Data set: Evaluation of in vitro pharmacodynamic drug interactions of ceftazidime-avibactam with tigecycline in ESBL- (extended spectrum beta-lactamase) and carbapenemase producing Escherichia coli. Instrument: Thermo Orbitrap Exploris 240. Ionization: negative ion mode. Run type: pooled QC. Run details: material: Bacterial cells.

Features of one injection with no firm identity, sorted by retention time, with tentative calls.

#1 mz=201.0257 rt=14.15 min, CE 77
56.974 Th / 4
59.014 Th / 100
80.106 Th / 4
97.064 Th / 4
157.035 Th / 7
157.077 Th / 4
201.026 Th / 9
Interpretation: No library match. Formula candidates: C5H13O4S2- (48% of fragment height).

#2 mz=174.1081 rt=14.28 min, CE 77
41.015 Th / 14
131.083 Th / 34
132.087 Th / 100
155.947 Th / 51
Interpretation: Composition C6H13N4O2-; not identified further. The selected precursor is its M+1 isotope peak.

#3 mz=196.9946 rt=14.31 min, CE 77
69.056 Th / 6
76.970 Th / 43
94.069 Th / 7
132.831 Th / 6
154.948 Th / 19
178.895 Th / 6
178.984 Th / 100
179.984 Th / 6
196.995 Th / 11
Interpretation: Reads as inorganic or metal-containing ion. (p = 0.80)

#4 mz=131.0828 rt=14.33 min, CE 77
79.554 Th / 13
87.046 Th / 63 (C4H7O2- (CH4N2 lost))
131.083 Th / 100 (precursor)
Interpretation: C5H11N2O2-; most likely C5H12N2O2 as [M-H]-. No structure assigned. A better scan would help confirm this. (p = 0.83)

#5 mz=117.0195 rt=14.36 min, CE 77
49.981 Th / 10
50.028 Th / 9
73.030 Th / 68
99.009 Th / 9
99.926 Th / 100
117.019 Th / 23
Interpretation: Composition C4H5O4-; not identified further. The spectrum may be mixed.

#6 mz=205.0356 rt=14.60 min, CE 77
55.845 Th / 43
69.651 Th / 43
73.334 Th / 42
87.009 Th / 46 (C3H3O3-)
125.025 Th / 100 (C6H5O3- (CH4O4 lost))
Interpretation: C7H9O7-; most likely C7H10O7 as [M-H]-. No structure assigned. (p = 0.74).
Structure candidates for C7H10O7 [M-H]-, most likely first: 0.13 2-methylisocitrate, CC(O)(C(=O)O)C(CC(=O)O)C(=O)O | 0.09 2-methylcitrate, CC(C(=O)O)C(O)(CC(=O)O)C(=O)O | 0.07 Homocitric acid, O=C(O)CCC(O)(CC(=O)O)C(=O)O | 0.71 something else

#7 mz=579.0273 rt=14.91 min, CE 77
78.959 Th / 100 (O3P-)
96.192 Th / 22
124.793 Th / 21
128.698 Th / 22
201.387 Th / 22
402.996 Th / 31 (C9H13N2O12P2-)
Interpretation: Likely Uridine 5'-diphosphoglucuronic acid, O=C(O)C1OC(OP(=O)(O)OP(=O)(O)OCC2OC(n3ccc(=O)[nH]c3=O)C(O)C2O)C(O)C(O)C1O or a close isomer (C15H22N2O18P2, [M-H]-). Likely class: Pyrimidine nucleotides. A better scan would help confirm this. (p = 0.84).
Structure candidates for C15H22N2O18P2 [M-H]-, most likely first: 0.37 Uridine 5'-diphosphoglucuronic acid, O=C(O)C1OC(OP(=O)(O)OP(=O)(O)OCC2OC(n3ccc(=O)[nH]c3=O)C(O)C2O)C(O)C(O)C1O | 0.05 O=C(O)C1OC(OC2C(COP(=O)(O)OP(=O)(O)O)OC(n3ccc(=O)[nH]c3=O)C2O)C(O)C(O)C1O | 0.04 O=C(O)C1OC(O)C(OP(=O)(O)OP(=O)(O)OCC2OC(n3ccc(=O)[nH]c3=O)C(O)C2O)C(O)C1O | 0.54 something else

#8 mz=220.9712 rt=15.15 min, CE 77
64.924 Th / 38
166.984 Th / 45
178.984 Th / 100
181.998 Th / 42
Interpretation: Reads as inorganic or metal-containing ion. (p = 0.65)

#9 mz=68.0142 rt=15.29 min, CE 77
44.297 Th / 18
47.074 Th / 13
50.004 Th / 69 (C3N- (H2O lost))
68.014 Th / 100 (precursor)
Interpretation: C3H2NO-; most likely C3H3NO as [M-H]-. No structure assigned. A better scan would help confirm this. (p = 0.85)

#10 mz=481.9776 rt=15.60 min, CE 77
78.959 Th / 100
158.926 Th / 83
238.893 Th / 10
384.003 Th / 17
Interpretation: Tentatively Cytidine triphosphate, Nc1ccn(C2OC(COP(=O)(O)OP(=O)(O)OP(=O)(O)O)C(O)C2O)c(=O)n1 (C9H16N3O14P3, [M-H]-).

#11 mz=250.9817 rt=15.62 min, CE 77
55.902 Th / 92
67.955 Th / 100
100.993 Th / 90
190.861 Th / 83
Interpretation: Reads as inorganic or metal-containing ion. (p = 0.65)

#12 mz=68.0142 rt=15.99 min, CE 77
50.004 Th / 62 (C3N- (H2O lost))
60.184 Th / 11
68.014 Th / 100 (precursor)
Interpretation: C3H2NO-; most likely C3H3NO as [M-H]-. No structure assigned. A better scan would help confirm this. (p = 0.90).
Structure candidates for C3H3NO [M-H]-, most likely first: 0.07 Propiolamide, C#CC(N)=O | 0.03 2-aminocycloprop-2-en-1-one, Nc1cc1=O | 0.03 ON=c1cc1 (in silico) | 0.03 Acetyl cyanide, CC(=O)C#N | 0.84 something else

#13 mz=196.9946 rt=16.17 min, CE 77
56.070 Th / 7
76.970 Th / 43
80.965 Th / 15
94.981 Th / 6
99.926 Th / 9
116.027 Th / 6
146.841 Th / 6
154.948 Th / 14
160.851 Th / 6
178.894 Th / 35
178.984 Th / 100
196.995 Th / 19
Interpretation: Reads as inorganic or metal-containing ion. (p = 0.80)

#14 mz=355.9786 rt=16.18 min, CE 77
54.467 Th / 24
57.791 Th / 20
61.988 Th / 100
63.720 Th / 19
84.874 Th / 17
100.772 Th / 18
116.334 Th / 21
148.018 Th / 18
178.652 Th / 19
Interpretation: Ion formula probably C9H11ClN3O6S2-. Some main peaks are unassigned, so the spectrum may be mixed.

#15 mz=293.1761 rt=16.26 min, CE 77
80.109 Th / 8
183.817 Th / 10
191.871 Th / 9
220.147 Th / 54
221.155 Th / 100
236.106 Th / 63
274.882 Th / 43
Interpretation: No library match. Formula candidates: C17H25O4- (62% of fragment height).

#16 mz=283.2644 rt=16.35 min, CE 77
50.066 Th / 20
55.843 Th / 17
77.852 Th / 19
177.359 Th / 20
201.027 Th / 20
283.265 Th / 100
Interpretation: Composition C18H35O2-; not identified further. A better scan would help confirm this.

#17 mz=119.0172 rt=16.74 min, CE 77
59.967 Th / 8
60.975 Th / 12 (CHOS- (C3H6O lost))
76.970 Th / 53 (CHO2S- (C3H6 lost))
100.997 Th / 3
101.006 Th / 6 (C4H5OS- (H2O lost))
119.017 Th / 100 (precursor)
Interpretation: Ion formula probably C4H7O2S-. Likely class: Sulfonyls. (p = 0.51)

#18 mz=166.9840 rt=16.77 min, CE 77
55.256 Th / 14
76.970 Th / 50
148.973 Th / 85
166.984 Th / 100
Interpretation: Reads as inorganic or metal-containing ion. (p = 0.80)

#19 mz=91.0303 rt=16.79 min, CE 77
40.019 Th / 20
50.004 Th / 40 (C3N- (C2H3N lost))
91.030 Th / 100 (precursor)
Interpretation: Composition C5H3N2-; not identified further. A better scan would help confirm this. (p = 0.93)

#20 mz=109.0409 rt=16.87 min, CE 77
67.031 Th / 67 (C3H3N2- (C2H2O lost))
100.702 Th / 26
109.041 Th / 100 (precursor)
Interpretation: C5H5N2O-; most likely C5H6N2O as [M-H]-. No structure assigned. A better scan would help confirm this. (p = 0.92).
Structure candidates for C5H6N2O [M-H]-, most likely first: 0.14 1-Acetylimidazole, CC(=O)n1ccnc1 | 0.06 1-(2H-imidazol-2-yl)ethanone, CC(=O)C1N=CC=N1 | 0.04 N-[(Z)-2-cyanoethenyl]acetamide, CC(=O)NC=CC#N | 0.04 1-(1H-pyrazol-5-yl)ethanone, CC(=O)c1ccn[nH]1 | 0.03 1-(1H-imidazol-5-yl)ethenol, C=C(O)c1cnc[nH]1 | 0.69 something else

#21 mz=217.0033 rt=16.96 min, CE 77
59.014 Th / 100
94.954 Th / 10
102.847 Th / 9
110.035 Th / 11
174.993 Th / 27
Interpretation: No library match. Formula candidates: C4H11O6P2- (75% of fragment height). Neutral losses: C2H2O to 174.993.

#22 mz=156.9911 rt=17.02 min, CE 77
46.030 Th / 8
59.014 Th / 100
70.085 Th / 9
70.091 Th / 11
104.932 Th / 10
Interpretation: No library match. Formula: undetermined. Neutral losses: H3PO4 to 59.014.
